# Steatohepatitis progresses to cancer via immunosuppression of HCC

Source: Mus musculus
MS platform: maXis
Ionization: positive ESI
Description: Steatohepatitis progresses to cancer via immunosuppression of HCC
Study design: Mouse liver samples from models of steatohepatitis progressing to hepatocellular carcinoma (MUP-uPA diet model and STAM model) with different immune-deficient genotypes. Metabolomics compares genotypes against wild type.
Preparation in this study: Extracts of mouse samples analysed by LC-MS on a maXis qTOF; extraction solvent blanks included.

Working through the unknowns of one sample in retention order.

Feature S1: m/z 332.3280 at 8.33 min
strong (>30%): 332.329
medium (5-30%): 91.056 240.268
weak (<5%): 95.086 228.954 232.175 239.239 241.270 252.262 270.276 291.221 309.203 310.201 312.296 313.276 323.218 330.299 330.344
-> Tentatively Benzyl-dimethyl-tetradecylammonium, CCCCCCCCCCCCCC[N+](C)(C)Cc1ccccc1 or a related isomer (C23H42N, [M]+).

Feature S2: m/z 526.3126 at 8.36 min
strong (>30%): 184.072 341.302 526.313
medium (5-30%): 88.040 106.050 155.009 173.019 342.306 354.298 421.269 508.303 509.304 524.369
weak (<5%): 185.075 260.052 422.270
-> Likely the lipid LPS 18:0 (C24H48NO9P, [M+H]+).

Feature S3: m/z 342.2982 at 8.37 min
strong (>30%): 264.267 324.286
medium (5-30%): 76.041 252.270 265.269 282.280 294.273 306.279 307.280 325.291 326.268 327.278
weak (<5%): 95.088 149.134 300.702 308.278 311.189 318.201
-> A weak lead: Cer 20:1;O2, C20H39NO3, [M+H]+. A better scan would help confirm this.

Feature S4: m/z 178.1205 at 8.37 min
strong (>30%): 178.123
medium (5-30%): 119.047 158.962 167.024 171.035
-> The ion is C11H16NO+. A better scan would help confirm this.

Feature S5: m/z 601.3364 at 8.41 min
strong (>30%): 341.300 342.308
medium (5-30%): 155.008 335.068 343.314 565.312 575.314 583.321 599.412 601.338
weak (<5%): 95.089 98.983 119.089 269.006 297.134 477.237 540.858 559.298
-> A weak lead: LPI 18:0, C27H53O12P, [M+H]+.

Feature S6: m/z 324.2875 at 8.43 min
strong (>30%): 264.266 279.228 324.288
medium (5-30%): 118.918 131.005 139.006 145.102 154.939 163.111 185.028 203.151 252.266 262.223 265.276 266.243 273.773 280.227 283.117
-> Tentative composition C20H38NO2+.

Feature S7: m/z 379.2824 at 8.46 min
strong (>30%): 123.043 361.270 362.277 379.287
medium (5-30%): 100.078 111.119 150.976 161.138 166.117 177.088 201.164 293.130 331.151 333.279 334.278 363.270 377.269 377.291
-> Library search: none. Formula candidates: C23H39O4+, score 0.91. Neutral losses: H2O to 361.270, CH2O2 to 333.279.

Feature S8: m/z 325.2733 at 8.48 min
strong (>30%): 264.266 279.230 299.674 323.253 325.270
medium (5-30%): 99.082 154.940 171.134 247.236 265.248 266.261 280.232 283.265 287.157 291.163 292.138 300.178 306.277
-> Tentative composition C20H37O3+. Some main peaks are unassigned, so the spectrum may be mixed.

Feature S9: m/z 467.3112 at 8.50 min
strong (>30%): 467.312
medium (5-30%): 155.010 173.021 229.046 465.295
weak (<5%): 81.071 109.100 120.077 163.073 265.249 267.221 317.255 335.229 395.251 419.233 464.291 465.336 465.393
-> A weak lead: LPA 20:0, C23H47O7P, [M+H]+.

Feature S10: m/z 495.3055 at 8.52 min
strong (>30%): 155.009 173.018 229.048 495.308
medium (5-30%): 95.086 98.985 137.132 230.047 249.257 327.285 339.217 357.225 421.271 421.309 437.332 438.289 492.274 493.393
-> A weak lead: LPG O-18:2, C24H47O8P, [M+H]+. A better scan would help confirm this.

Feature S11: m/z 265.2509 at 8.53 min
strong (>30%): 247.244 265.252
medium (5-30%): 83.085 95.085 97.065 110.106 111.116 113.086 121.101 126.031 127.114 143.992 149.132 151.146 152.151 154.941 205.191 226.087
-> The ion is C18H33O+.

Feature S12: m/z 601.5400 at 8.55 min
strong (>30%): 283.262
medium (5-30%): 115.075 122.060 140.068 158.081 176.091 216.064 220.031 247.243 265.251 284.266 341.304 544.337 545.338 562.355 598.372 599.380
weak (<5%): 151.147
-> Tentative composition C36H73O6+.

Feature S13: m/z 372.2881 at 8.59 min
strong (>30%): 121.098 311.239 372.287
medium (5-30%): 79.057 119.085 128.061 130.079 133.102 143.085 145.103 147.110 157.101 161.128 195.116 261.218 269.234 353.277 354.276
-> Tentative composition C24H38NO2+.

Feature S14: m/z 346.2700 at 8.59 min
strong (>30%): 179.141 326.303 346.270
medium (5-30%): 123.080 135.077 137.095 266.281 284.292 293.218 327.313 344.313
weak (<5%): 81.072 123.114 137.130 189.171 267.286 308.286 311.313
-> Tentative composition C20H37NNaO2+. A better scan would help confirm this.

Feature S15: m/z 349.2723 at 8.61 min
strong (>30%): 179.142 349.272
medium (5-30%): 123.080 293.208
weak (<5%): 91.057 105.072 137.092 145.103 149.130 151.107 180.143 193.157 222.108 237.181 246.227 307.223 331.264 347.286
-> Likely formula C22H36O3 ([M+H]+, ion C22H37O3+).
Structure candidates for C22H36O3 [M+H]+, most likely first: CCCC=Cc1oc(CCCCCCCCCCC(=O)O)c(C)c1C: 0.21 | 12,15-Epoxy-13,14-dimethyleicosa-10,12,14-trienoic acid, CCCCCc1oc(C=CCCCCCCCCC(=O)O)c(C)c1C: 0.12 | not listed: 0.67

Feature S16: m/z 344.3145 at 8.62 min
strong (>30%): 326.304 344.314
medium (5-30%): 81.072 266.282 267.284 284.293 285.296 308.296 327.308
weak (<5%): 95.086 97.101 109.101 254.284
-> Likely the lipid Cer 20:0;O2 (C20H41NO3, [M+H]+).

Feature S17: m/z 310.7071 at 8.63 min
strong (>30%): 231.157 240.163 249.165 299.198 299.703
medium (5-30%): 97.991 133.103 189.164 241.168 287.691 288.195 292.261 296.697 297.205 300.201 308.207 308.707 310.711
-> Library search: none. Formula: undetermined.

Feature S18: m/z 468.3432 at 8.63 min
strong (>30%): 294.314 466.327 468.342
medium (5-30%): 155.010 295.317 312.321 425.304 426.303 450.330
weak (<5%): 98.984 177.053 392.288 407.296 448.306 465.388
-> The ion is C23H51NO6P+.

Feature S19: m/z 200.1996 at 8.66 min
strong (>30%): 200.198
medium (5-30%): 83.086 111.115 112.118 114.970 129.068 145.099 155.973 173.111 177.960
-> Tentative composition C12H26NO+.

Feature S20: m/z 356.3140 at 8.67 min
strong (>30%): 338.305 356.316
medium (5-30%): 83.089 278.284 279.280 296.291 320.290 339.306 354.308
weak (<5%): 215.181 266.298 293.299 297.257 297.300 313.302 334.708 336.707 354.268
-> Tentative composition C21H42NO3+. A better scan would help confirm this.

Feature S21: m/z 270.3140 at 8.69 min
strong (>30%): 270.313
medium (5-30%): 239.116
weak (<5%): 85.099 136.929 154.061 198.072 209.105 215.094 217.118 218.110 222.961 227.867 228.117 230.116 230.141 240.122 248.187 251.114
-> Tentative composition C18H40N+.

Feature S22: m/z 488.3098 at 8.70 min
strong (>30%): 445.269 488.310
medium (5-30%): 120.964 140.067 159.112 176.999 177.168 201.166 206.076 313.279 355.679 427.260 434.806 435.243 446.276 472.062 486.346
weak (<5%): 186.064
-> A weak lead: LPE O-18:1, C23H48NO6P, [M+Na]+.

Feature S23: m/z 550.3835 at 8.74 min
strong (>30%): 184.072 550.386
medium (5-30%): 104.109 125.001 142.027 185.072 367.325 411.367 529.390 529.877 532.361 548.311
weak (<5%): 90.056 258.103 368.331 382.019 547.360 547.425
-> A weak lead: LPC 20:1, C28H56NO7P, [M+H]+.

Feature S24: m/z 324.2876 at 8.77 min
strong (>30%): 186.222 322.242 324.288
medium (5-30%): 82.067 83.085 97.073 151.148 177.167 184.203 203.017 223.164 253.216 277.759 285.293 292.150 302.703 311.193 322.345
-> Tentative composition C20H38NO2+.

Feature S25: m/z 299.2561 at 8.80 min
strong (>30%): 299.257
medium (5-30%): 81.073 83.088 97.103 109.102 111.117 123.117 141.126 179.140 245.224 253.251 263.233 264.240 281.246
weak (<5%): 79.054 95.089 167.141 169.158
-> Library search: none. Formula: undetermined. Neutral losses: H2O to 281.246, 2 H2O to 263.233, CH2O2 to 253.251, 3 H2O to 245.224. By mass alone: 123.117 C9H15+, 111.117 C8H15+, 109.102 C8H13+, 79.054 C6H7+.
